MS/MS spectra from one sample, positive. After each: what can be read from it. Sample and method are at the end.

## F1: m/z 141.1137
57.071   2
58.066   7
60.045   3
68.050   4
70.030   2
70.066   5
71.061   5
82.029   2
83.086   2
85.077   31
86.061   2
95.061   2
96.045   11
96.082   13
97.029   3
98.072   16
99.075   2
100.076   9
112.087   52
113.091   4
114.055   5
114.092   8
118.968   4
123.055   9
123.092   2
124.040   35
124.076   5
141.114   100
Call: C6H13N4+; most likely C6H12N4 as [M+H]+. No structure assigned. It comes off at 24.6 min.
Structure candidates for C6H12N4 [M+H]+, most likely first: Methenamine, C1N2CN3CN1CN(C2)C3: 0.25; 1,3,5,7-tetrazatricyclo[5.1.1.13,5]decane, C1N2CN1CN1CN(C1)C2: 0.08; other: 0.67
Peak formulas, by exact mass: 141.114: precursor; 112.087: C5H10N3+; 98.072: C4H8N3+; 95.061: C5H7N2+; 85.077: C4H9N2+; 71.061: C3H7N2+; 70.066: C4H8N+; 68.050: C4H6N+; 58.066: C3H8N+

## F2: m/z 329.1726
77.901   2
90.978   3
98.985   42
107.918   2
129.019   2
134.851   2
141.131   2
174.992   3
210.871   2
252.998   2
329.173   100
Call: Tentatively 2-O-(3-methylbutyl) 1-O-pentyl benzene-1,2-dicarboxylate, CCCCCOC(=O)c1ccccc1C(=O)OCCC(C)C or a related isomer (C18H26O4, [M+Na]+). Likely class: Benzene and substituted derivatives. This ion alone may not settle the call. It comes off at 24.6 min.
Peak formulas, by exact mass: 329.173: precursor; 129.019: C5H5O4+

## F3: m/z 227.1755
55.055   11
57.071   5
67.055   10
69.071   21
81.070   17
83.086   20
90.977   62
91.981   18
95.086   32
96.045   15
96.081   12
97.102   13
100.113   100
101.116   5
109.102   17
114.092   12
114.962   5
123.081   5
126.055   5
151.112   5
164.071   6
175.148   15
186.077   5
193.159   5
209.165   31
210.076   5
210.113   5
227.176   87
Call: Tentative composition C12H23N2O2+. It comes off at 24.5 min.
Structure candidates for C12H22N2O2 [M+H]+, most likely first: 1,8-diazacyclotetradecane-2,7-dione, O=C1CCCCC(=O)NCCCCCCN1: 0.16; 3-(2-methylbutyl)-6-propan-2-ylpiperazine-2,5-dione, CCC(C)CC1NC(=O)C(C(C)C)NC1=O: 0.04; 3-pentyl-6-propan-2-ylpiperazine-2,5-dione, CCCCCC1NC(=O)C(C(C)C)NC1=O: 0.04; other: 0.76
Peak formulas, by exact mass: 227.176: precursor; 209.165: C12H21N2O+; 151.112: C10H15O+; 126.055: C6H8NO2+; 123.081: C8H11O+; 114.092: C6H12NO+; 109.102: C8H13+; 100.113: C6H14N+; 97.102: C7H13+; 96.081: C6H10N+; 96.045: C5H6NO+; 95.086: C7H11+; 83.086: C6H11+; 81.070: C6H9+; 69.071: C5H9+; 67.055: C5H7+; 57.071: C4H9+; 55.055: C4H7+

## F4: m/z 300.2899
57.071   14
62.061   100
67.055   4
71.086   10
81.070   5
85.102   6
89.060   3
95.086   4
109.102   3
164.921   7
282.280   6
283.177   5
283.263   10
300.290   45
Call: Likely Palmitoylethanolamide, CCCCCCCCCCCCCCCC(=O)NCCO or a close isomer (C18H37NO2, [M+H]+). Likely class: Organonitrogen compounds. It comes off at 24.5 min.
Structure candidates for C18H37NO2 [M+H]+, most likely first: Palmitoylethanolamide, CCCCCCCCCCCCCCCC(=O)NCCO: 0.87; other: 0.13
Peak formulas, by exact mass: 300.290: precursor; 282.280: C18H36NO+; 95.086: C7H11+; 85.102: C6H13+; 81.070: C6H9+; 71.086: C5H11+; 67.055: C5H7+; 62.061: C2H8NO+; 57.071: C4H9+

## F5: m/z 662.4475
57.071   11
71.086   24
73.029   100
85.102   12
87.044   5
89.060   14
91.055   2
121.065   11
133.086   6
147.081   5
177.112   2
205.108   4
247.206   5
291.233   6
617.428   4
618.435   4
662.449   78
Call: C34H64NO11+; most likely C34H60O11 as [M+NH4]+. No structure assigned. Likely class: Benzene and substituted derivatives. It comes off at 24.6 min.
Structure candidates for C34H60O11 [M+NH4]+, most likely first: CCCCCCCCCc1ccc(OCCOCCOCCOCCOCCOCCOCCOCCOCCOC=O)cc1 (in silico): 0.14; CCCCCCCCCc1ccc(OCCOCCOCCOCCOCCOCCOCCOCCOCCC(=O)O)cc1: 0.13; CCCCCCCCCc1ccc(OCCOCCOCCOCCOCCOCCOCCOCCOCC(=O)OC)cc1: 0.05; other: 0.68
Peak formulas, by exact mass: 662.449: precursor; 617.428: C33H61O10+; 291.233: C19H31O2+; 205.108: C9H17O5+; 147.081: C10H11O+; 133.086: C6H13O3+; 121.065: C8H9O+; 89.060: C4H9O2+; 87.044: C4H7O2+; 85.102: C6H13+; 73.029: C3H5O2+; 71.086: C5H11+; 57.071: C4H9+

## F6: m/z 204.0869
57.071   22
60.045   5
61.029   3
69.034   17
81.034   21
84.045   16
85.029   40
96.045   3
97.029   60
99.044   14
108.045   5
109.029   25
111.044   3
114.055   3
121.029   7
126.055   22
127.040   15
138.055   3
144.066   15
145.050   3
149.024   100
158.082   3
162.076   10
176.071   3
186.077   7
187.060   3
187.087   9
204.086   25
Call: The ion is C8H14NO5+. It comes off at 24.5 min.
Peak formulas, by exact mass: 204.086: precursor; 186.077: C8H12NO4+; 162.076: C6H12NO4+; 144.066: C6H10NO3+; 127.040: C6H7O3+; 126.055: C6H8NO2+; 121.029: C7H5O2+; 109.029: C6H5O2+; 108.045: C6H6NO+; 99.044: C5H7O2+; 97.029: C5H5O2+; 85.029: C4H5O2+; 84.045: C4H6NO+; 81.034: C5H5O+; 69.034: C4H5O+; 60.045: C2H6NO+; 57.071: C4H9+

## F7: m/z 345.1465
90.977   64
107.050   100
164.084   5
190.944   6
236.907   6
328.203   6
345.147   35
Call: C18H26KO4+; most likely C18H26O4 as [M+K]+. No structure assigned. This ion alone may not settle the call. It comes off at 24.6 min.
Peak formulas, by exact mass: 345.147: precursor; 107.050: C7H7O+

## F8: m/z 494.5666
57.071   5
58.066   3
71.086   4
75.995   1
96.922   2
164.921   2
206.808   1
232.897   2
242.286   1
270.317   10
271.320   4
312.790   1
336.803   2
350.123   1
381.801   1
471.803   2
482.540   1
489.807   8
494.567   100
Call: Tentatively Dihexadecyldimethylammonium, CCCCCCCCCCCCCCCC[N+](C)(C)CCCCCCCCCCCCCCCC or a related isomer (C34H72N, [M]+). It comes off at 24.6 min.

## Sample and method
Sample origin: Cyrtopodium glutiniferum
Instrument: Q Exactive Plus
Preparation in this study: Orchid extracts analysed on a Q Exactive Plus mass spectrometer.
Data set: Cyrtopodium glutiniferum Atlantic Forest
